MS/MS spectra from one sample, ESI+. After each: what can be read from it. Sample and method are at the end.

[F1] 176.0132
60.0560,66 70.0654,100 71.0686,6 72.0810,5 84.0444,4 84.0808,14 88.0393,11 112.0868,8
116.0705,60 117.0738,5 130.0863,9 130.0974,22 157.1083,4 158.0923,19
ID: Reads as calcium adduct ion (CaC6H6N3O+). This scan alone may not settle the call. RT = 0.2 min

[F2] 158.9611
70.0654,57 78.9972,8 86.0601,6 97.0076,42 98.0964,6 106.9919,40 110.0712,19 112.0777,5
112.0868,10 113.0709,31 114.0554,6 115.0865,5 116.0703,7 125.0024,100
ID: Not annotated. RT = 0.2 min

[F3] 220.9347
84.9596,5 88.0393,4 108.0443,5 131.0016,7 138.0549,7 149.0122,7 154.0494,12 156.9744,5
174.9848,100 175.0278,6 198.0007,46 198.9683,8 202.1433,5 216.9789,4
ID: Likely inorganic or metal-containing ion. This scan alone may not settle the call. RT = 0.2 min

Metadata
Sample origin: Homo sapiens
Instrument: Q Exactive
Study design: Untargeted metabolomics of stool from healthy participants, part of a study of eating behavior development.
Extract: ethanol-water (9:1)
Clinical group: healthy
Method: C18 RP-UHPLC, Q Exactive, positive mode
Material: stool
Dataset: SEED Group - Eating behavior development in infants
Keywords: Metabolomics
MassIVE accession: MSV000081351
